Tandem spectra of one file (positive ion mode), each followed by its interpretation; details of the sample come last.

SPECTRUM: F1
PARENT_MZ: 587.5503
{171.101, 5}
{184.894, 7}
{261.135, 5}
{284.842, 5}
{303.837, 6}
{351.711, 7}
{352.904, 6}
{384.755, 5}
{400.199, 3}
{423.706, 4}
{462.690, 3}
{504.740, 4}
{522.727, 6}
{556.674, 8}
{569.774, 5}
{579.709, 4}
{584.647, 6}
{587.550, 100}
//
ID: Composition C36H72N2NaO2+; not identified further. This ion alone may not settle the call. RT = 512 s

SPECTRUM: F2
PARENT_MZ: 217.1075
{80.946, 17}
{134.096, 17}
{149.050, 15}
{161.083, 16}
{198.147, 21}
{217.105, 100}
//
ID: Likely inorganic or metal-containing ion. A better scan would help confirm this. RT = 524 s

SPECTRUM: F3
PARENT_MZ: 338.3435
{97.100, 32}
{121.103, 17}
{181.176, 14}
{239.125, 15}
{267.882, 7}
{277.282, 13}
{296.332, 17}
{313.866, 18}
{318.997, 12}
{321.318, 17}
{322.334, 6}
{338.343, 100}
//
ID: Assigned ions: 321.318 C22H41O+, 296.332 C20H42N+, 121.103 C9H13+, 97.100 C7H13+. Ion C22H44NO+, likely [M+H]+ of C22H43NO; structure open. RT = 504 s

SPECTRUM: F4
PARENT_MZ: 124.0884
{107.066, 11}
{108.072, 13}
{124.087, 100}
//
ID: Composition C6H10N3+; not identified further. A better scan would help confirm this. RT = 460 s

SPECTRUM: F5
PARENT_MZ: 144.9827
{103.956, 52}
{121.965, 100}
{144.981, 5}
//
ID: Composition C5H2N2NaS+; not identified further. A better scan would help confirm this. Some main peaks are unassigned, so the spectrum may be mixed. RT = 496 s

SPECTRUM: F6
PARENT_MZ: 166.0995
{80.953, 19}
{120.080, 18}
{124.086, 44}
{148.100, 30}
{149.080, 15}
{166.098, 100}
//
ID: Composition C8H12N3O+; not identified further. A better scan would help confirm this. RT = 522 s

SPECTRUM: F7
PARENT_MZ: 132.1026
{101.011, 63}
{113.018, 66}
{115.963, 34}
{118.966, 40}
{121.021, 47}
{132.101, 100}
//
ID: Ion formula probably C6H14NO2+. Some main peaks are unassigned, so the spectrum may be mixed. RT = 495 s

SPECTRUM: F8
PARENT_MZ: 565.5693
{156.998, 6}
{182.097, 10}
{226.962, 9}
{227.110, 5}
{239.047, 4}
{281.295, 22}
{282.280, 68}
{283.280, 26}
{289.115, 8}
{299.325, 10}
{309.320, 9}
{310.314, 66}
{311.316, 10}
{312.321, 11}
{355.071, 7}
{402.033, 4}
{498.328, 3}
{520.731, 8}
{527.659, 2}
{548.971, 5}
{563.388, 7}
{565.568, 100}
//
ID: Assigned ions: 310.314 C20H40NO+, 282.280 C18H36NO+, 281.295 C18H37N2+. Tentatively N-[2-(hexadecanoylamino)ethyl]octadecanamide, CCCCCCCCCCCCCCCCCC(=O)NCCNC(=O)CCCCCCCCCCCCCCC or a related isomer (C36H72N2O2, [M+H]+). RT = 514 s.
Possible structures for C36H72N2O2 [M+H]+ (probability): N-[2-(hexadecanoylamino)ethyl]octadecanamide, CCCCCCCCCCCCCCCCCC(=O)NCCNC(=O)CCCCCCCCCCCCCCC (61%); none of these (39%)

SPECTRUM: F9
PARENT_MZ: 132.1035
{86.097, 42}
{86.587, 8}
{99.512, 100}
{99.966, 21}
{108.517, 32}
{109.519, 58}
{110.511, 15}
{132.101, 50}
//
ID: Ion formula probably C6H14NO2+. A better scan would help confirm this. Some main peaks are unassigned, so the spectrum may be mixed. RT = 517 s

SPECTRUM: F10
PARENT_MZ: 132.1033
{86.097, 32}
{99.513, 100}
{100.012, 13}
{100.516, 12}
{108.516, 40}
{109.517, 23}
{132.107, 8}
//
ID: Ion formula probably C6H14NO2+. A better scan would help confirm this. Some main peaks are unassigned, so the spectrum may be mixed. RT = 457 s

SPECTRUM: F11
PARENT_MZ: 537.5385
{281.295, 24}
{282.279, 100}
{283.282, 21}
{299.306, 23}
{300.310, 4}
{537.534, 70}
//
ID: Peaks explained: 299.306 C18H39N2O+, 282.279 C18H36NO+, 281.295 C18H37N2+. Tentatively N-[2-(hexadecanoylamino)ethyl]hexadecanamide, CCCCCCCCCCCCCCCC(=O)NCCNC(=O)CCCCCCCCCCCCCCC or a related isomer (C34H68N2O2, [M+H]+). Class: Fatty Acyls. RT = 534 s.
Possible structures for C34H68N2O2 [M+H]+ (probability): N-[2-(hexadecanoylamino)ethyl]hexadecanamide, CCCCCCCCCCCCCCCC(=O)NCCNC(=O)CCCCCCCCCCCCCCC (68%); none of these (32%)

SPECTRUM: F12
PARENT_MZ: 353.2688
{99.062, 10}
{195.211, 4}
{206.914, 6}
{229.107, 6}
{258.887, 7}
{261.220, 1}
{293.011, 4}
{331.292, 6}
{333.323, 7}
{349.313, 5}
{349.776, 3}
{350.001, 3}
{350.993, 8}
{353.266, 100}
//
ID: Composition C19H38NaO4+; not identified further. This ion alone may not settle the call. RT = 433 s

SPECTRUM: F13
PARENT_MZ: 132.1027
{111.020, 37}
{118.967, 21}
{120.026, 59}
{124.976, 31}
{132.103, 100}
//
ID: Ion formula probably C6H14NO2+. Some main peaks are unassigned, so the spectrum may be mixed. RT = 531 s

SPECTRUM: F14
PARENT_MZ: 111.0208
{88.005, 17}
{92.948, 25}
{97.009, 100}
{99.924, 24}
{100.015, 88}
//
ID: Ion formula probably C2H8O3P+. RT = 518 s

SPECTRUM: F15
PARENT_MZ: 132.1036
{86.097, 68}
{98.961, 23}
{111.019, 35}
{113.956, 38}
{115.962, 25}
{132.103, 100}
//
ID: Composition C6H14NO2+; not identified further. A better scan would help confirm this. RT = 453 s

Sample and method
MS platform: maXis
Run type: blank
Method: C18 reverse phase, ESI positive, maXis
Data set: Shiseido skin samples
